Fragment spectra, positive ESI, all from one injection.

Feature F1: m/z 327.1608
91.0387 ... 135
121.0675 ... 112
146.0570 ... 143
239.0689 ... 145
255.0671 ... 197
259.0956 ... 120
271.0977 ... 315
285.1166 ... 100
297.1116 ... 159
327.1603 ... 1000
Tentative composition C20H23O4+. This scan alone may not settle the call. Retention time: 1.9 min.

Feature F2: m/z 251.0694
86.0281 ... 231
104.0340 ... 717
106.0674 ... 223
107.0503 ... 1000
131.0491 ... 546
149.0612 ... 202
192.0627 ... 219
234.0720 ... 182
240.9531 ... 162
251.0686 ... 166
Tentative composition C14H12NaO3+. Another ion of the same compound would help confirm this. Much of the strong signal is not assigned to this ion. Retention time: 1.9 min.

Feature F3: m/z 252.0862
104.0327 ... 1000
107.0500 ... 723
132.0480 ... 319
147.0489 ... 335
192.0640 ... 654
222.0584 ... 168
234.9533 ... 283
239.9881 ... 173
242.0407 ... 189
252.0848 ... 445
Tentative composition C12H14NO5+. This scan alone may not settle the call. Retention time: 1.9 min.

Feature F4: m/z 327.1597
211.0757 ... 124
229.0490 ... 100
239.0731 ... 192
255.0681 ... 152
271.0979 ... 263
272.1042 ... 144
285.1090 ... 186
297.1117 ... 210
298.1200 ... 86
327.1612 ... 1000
C20H23O4+; most likely C20H22O4 as [M+H]+. No structure assigned. Retention time: 1.9 min.

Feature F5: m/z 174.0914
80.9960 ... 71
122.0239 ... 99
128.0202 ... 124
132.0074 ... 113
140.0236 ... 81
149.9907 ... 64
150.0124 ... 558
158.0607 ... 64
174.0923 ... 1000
Tentative composition C11H12NO+. This scan alone may not settle the call. Retention time: 1.9 min.

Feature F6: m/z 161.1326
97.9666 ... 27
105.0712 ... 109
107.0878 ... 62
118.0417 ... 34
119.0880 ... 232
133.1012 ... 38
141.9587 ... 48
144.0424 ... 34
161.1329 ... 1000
The ion is C12H17+. This scan alone may not settle the call. Retention time: 2.0 min.

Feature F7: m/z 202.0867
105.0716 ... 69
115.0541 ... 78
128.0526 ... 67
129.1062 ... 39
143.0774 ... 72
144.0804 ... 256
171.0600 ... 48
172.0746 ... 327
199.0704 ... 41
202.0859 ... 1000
Tentative composition C12H12NO2+. Retention time: 2.0 min.

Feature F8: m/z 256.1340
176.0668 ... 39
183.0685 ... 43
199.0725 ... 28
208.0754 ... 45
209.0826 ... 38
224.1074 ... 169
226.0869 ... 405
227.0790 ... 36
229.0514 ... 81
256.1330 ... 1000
C16H18NO2+; most likely C16H17NO2 as [M+H]+. No structure assigned. Confidence 0.82. Retention time: 2.0 min.
Fragment ions: 183.0685 C12H9NO+•; 208.0754 C14H10NO+ (loss of C2H8O); 224.1074 C15H14NO+ (loss of CH4O); 226.0869 C14H12NO2+ (loss of C2H6); 256.1330 C16H18NO2+ precursor

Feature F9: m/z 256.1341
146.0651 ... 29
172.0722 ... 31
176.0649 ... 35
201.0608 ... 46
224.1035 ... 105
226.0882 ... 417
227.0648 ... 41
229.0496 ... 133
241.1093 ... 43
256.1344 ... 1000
Tentative composition C16H18NO2+. Retention time: 2.0 min.

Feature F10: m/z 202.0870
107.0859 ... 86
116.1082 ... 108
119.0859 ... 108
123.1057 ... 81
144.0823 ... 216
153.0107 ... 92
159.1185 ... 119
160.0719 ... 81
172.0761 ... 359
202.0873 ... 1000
Tentative composition C12H12NO2+. Retention time: 2.0 min.

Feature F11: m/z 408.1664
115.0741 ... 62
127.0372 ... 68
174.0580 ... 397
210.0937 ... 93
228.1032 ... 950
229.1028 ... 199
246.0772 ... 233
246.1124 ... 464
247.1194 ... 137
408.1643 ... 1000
C20H26NO8+; most likely C20H25NO8 as [M+H]+. No structure assigned. Confidence 0.82. Retention time: 2.0 min.
Fragment ions: 228.1032 C14H14NO2+; 246.0772 C13H12NO4+; 246.1124 C14H16NO3+; 408.1643 C20H26NO8+ precursor

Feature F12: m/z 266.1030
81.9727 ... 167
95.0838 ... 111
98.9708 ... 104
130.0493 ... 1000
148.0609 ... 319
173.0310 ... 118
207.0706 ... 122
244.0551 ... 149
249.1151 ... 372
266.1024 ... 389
C13H16NO5+; most likely C13H15NO5 as [M+H]+. No structure assigned. Confidence 0.82. Retention time: 2.1 min.
Fragment ions: 130.0493 C5H8NO3+; 148.0609 C5H10NO4+; 266.1024 C13H16NO5+ precursor
Structure candidates for C13H15NO5 [M+H]+, most likely first: N-Phenylacetylglutamic acid, O=C(O)CCC(NC(=O)Cc1ccccc1)C(=O)O 0.16; O=C(O)C1CC(O)CN1C(=O)OCc1ccccc1 0.05; other 0.79

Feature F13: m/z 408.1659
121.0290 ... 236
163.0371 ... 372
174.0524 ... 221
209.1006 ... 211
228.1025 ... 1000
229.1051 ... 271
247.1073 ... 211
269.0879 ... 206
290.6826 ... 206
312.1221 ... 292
Precursor loses C6H12O6 to 228.1025. Retention time: 2.1 min.

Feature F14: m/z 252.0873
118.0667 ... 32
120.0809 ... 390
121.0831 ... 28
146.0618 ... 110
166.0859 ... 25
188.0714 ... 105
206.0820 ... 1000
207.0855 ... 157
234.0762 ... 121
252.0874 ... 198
Likely n-carboxyacetyl-d-phenylalanine, O=C(O)CC(=O)NC(Cc1ccccc1)C(=O)O (C12H13NO5, [M+H]+). Likely class: Carboxylic acids and derivatives. Confidence 0.74. Retention time: 2.1 min.
Fragment ions: 120.0809 C8H10N+ phenylalanine immonium; 188.0714 C11H10NO2+ (loss of CH2O2 + H2O); 206.0820 C11H12NO3+ (loss of CH2O2); 234.0762 C12H12NO4+ (loss of H2O); 252.0874 C12H14NO5+ precursor
Structure candidates for C12H13NO5 [M+H]+, most likely first: n-carboxyacetyl-d-phenylalanine, O=C(O)CC(=O)NC(Cc1ccccc1)C(=O)O 0.74; other 0.26

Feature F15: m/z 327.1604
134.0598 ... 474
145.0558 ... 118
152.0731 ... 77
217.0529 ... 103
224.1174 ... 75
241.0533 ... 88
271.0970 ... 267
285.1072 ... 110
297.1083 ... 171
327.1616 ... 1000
Tentative composition C20H23O4+. This scan alone may not settle the call. Retention time: 2.1 min.

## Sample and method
Organism: Citrus sinensis
Acquired on: maXis 4G
Study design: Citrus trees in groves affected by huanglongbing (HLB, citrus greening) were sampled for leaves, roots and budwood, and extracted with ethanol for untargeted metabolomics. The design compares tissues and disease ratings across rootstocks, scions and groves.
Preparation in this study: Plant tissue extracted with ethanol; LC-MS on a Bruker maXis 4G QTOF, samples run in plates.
Sample metadata: genotype: rootstock: Swingle; strain: Hamlin; material: Roots; hlb disease rating: 3
Project: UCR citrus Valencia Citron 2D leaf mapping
